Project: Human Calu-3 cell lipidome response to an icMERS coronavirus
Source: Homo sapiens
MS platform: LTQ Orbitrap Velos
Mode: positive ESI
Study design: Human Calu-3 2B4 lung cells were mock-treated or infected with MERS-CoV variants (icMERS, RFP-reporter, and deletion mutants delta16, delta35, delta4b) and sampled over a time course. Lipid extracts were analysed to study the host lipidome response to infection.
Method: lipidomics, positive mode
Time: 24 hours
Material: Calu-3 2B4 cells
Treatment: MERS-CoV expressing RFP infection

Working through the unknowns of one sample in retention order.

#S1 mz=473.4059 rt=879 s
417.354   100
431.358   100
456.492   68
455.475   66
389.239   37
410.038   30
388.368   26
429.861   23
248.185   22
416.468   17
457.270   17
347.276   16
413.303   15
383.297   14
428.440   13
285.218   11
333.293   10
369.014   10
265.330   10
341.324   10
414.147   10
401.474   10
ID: Tentative composition C28H54N2NaO2+. Another ion of the same compound would help confirm this.

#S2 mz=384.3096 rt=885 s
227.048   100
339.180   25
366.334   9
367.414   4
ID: The ion is C22H42NO4+. A better scan would help confirm this. Some main peaks are unassigned, so the spectrum may be mixed.

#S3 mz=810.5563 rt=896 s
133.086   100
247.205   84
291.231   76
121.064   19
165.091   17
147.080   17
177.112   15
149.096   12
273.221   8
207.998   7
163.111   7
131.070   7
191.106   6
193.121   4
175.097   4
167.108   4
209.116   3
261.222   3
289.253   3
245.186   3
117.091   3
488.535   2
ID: Tentatively CCCCCCCCCc1ccc(OCCOCCOCCOCCOCCOCCOCCOCCOCCOCCOCCOCCOCCO)cc1 or a related isomer (C41H76O14, [M+NH4]+). Likely class: Phenol ethers.
Peaks:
- 121.064 = C8H9O+
- 131.070 = C6H11O3+
- 133.086 = C6H13O3+
- 147.080 = C10H11O+
- 149.096 = C10H13O+
- 163.111 = C11H15O+
- 165.091 = C10H13O2+
- 175.097 = C8H15O4+
- 177.112 = C8H17O4+
- 191.106 = C12H15O2+
- 193.121 = C12H17O2+
- 247.205 = C17H27O+
- 273.221 = C19H29O+
- 291.231 = C19H31O2+
Chance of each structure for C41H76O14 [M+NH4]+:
- CCCCCCCCCc1ccc(OCCOCCOCCOCCOCCOCCOCCOCCOCCOCCOCCOCCOCCO)cc1: 0.38
- CCC(C)CCC(CC)c1ccc(OCCOCCOCCOCCOCCOCCOCCOCCOCCOCCOCCOCCOCCO)cc1: 0.06
- CCCCCCC(C)(C)c1ccc(OCCOCCOCCOCCOCCOCCOCCOCCOCCOCCOCCOCCOCCO)cc1: 0.05
- CCCCCC(C)(CC)c1ccc(OCCOCCOCCOCCOCCOCCOCCOCCOCCOCCOCCOCCOCCO)cc1: 0.04
- not listed: 0.47

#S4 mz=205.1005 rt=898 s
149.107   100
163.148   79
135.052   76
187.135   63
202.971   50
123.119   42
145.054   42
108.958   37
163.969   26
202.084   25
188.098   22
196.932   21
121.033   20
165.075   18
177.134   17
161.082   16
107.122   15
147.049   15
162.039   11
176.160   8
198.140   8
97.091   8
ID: Not annotated.

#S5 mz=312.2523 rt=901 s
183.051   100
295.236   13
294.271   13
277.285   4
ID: Tentative composition C18H34NO3+. A better scan would help confirm this. Some main peaks are unassigned, so the spectrum may be mixed.

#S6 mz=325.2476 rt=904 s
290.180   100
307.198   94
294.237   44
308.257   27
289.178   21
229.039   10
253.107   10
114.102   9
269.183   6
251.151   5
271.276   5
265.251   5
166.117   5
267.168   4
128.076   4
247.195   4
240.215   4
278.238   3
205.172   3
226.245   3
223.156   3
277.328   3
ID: Tentative composition C18H33N2O3+. A better scan would help confirm this. Some main peaks are unassigned, so the spectrum may be mixed.

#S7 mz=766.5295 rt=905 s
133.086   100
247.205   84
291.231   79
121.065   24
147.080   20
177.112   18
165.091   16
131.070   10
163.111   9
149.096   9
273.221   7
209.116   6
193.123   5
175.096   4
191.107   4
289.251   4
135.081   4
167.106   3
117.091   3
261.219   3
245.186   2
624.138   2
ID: Tentatively CCCCCCCCCc1ccc(OCCOCCOCCOCCOCCOCCOCCOCCOCCOCCOCCOCCO)cc1 or a related isomer (C39H72O13, [M+NH4]+).
Peaks:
- 121.065 = C8H9O+
- 131.070 = C6H11O3+
- 133.086 = C6H13O3+
- 147.080 = C10H11O+
- 149.096 = C10H13O+
- 163.111 = C11H15O+
- 165.091 = C10H13O2+
- 175.096 = C8H15O4+
- 177.112 = C8H17O4+
- 191.107 = C12H15O2+
- 193.123 = C12H17O2+
- 209.116 = C12H17O3+
- 247.205 = C17H27O+
- 273.221 = C19H29O+
- 291.231 = C19H31O2+
Chance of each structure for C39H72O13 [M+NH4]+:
- CCCCCCCCCc1ccc(OCCOCCOCCOCCOCCOCCOCCOCCOCCOCCOCCOCCO)cc1: 0.36
- CCC(C)CCC(CC)c1ccc(OCCOCCOCCOCCOCCOCCOCCOCCOCCOCCOCCOCCO)cc1: 0.04
- CCCCCCC(C)(C)c1ccc(OCCOCCOCCOCCOCCOCCOCCOCCOCCOCCOCCOCCO)cc1: 0.03
- not listed: 0.57

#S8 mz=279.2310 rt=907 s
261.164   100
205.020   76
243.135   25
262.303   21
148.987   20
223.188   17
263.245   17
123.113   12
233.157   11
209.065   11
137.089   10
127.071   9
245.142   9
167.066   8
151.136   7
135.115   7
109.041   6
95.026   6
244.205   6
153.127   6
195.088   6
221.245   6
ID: The ion is C18H31O2+. A better scan would help confirm this. Some main peaks are unassigned, so the spectrum may be mixed.

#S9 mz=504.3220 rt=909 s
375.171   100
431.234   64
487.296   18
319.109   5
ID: Tentative composition C29H47NO4P+.
Peaks:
- 319.109 = C17H20O4P+ loss of C12H27N
- 375.171 = C21H28O4P+ loss of C8H19N
- 431.234 = C25H36O4P+ loss of C4H11N
- 487.296 = C29H44O4P+ loss of NH3
Chance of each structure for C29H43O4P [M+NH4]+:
- CC(C)(C)c1cc2c(c(C(C)(C)C)c1)OP(=O)(O)Oc1c(cc(C(C)(C)C)cc1C(C)(C)C)C2: 0.47
- not listed: 0.53

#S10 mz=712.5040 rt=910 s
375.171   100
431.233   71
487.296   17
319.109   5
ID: Candidate ion formulas, none certain: C43H71NO5P+ (100% of fragment height).

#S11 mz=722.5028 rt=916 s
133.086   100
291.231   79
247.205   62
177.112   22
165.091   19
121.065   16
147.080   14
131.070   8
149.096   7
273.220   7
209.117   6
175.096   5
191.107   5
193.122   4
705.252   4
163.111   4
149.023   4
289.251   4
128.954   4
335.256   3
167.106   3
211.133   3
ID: Tentatively CCCCCCCCCc1ccc(OCCOCCOCCOCCOCCOCCOCCOCCOCCOCCOCCO)cc1 or a related isomer (C37H68O12, [M+NH4]+).
Peaks:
- 121.065 = C8H9O+
- 131.070 = C6H11O3+
- 133.086 = C6H13O3+
- 147.080 = C10H11O+
- 149.096 = C10H13O+
- 163.111 = C11H15O+
- 165.091 = C10H13O2+
- 175.096 = C8H15O4+
- 177.112 = C8H17O4+
- 191.107 = C12H15O2+
- 193.122 = C12H17O2+
- 209.117 = C12H17O3+
- 247.205 = C17H27O+
- 273.220 = C19H29O+
- 291.231 = C19H31O2+
Chance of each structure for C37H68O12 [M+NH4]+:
- CCCCCCCCCc1ccc(OCCOCCOCCOCCOCCOCCOCCOCCOCCOCCOCCO)cc1: 0.39
- CCCCCCC(C)(C)c1ccc(OCCOCCOCCOCCOCCOCCOCCOCCOCCOCCOCCO)cc1: 0.05
- CCC(C)CCC(CC)c1ccc(OCCOCCOCCOCCOCCOCCOCCOCCOCCOCCOCCO)cc1: 0.05
- CCCCCC(C)(CC)c1ccc(OCCOCCOCCOCCOCCOCCOCCOCCOCCOCCOCCO)cc1: 0.04
- not listed: 0.47

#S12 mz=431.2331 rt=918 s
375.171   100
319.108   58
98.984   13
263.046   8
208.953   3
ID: Precursor loses C4H8 to 375.171. Candidate ion formulas, none certain: C25H36O4P+ (85% of fragment height).

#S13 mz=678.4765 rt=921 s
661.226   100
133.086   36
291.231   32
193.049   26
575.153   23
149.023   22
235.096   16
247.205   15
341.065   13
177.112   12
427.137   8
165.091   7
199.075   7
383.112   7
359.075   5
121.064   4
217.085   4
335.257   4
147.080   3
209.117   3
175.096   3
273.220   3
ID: The ion is C35H68NO11+.
Peaks:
- 121.064 = C8H9O+
- 133.086 = C6H13O3+
- 149.023 = C8H5O3+
- 165.091 = C10H13O2+
- 177.112 = C8H17O4+
- 193.049 = C10H9O4+
- 199.075 = C13H11O2+
- 235.096 = C13H15O4+
- 247.205 = C17H27O+
- 291.231 = C19H31O2+

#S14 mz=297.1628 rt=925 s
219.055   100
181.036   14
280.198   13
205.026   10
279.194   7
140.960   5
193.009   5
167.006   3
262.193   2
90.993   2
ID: The ion is C23H21+. A better scan would help confirm this. Some main peaks are unassigned, so the spectrum may be mixed.

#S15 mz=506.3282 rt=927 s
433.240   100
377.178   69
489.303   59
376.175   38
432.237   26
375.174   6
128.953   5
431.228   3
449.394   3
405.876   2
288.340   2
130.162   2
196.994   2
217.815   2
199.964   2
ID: Precursor loses NH3 to 489.303.

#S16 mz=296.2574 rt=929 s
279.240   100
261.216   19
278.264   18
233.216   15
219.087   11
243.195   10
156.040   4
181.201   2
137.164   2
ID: The ion is C18H34NO2+. A better scan would help confirm this. Some main peaks are unassigned, so the spectrum may be mixed.

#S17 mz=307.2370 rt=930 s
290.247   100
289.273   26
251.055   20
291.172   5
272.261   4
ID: Tentative composition C18H31N2O2+. Some main peaks are unassigned, so the spectrum may be mixed.

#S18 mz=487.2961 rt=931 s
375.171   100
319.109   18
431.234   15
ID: Tentatively CC(C)(C)c1cc2c(c(C(C)(C)C)c1)OP(=O)(O)Oc1c(cc(C(C)(C)C)cc1C(C)(C)C)C2 (C29H43O4P, [M+H]+).
Peaks:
- 319.109 = C17H20O4P+ loss of C12H24
- 375.171 = C21H28O4P+ loss of C8H16
- 431.234 = C25H36O4P+ loss of C4H8
Chance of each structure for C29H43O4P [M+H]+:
- CC(C)(C)c1cc2c(c(C(C)(C)C)c1)OP(=O)(O)Oc1c(cc(C(C)(C)C)cc1C(C)(C)C)C2: 0.54
- CC(C)(C)c1ccc2c(C(C)(C)C)c1Cc1c(C(C)(C)C)ccc(c1C(C)(C)C)OP(=O)(O)O2: 0.04
- COP1(=O)Oc2c(cc(C(C)(C)C)cc2C(C)(C)C)-c2cc(C(C)(C)C)cc(C(C)(C)C)c2O1: 0.04
- CC(C)(C)c1cc2c(c(C(C)(C)C)c1)Cc1c(cc(C(C)(C)C)cc1C(C)(C)C)OP(=O)(O)O2: 0.04
- not listed: 0.34

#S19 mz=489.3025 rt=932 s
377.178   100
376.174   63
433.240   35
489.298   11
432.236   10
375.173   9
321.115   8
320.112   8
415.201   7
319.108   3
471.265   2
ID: Tentative composition C29H44O4P+. The selected precursor is its M+2 isotope peak.

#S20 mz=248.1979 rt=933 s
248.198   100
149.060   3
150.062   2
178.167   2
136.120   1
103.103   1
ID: The ion is C14H27NNaO+. Another ion of the same compound would help confirm this.

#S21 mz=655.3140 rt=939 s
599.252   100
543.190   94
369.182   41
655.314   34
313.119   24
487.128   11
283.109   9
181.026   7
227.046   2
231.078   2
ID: Precursor loses C4H8 to 599.252. Candidate ion formulas, none certain: C40H44N2NaO5+ (100% of fragment height).

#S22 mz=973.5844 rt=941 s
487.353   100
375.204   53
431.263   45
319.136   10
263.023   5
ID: Tentative composition C58H87O8P2+. A better scan would help confirm this.
Peaks:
- 263.023 = C9H13O5P2+
- 375.204 = C15H37O6P2+
- 487.353 = C27H52O5P+
Chance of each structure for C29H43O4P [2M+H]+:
- CC(C)(C)c1cc2c(c(C(C)(C)C)c1)OP(=O)(O)Oc1c(cc(C(C)(C)C)cc1C(C)(C)C)C2: 0.30
- not listed: 0.70
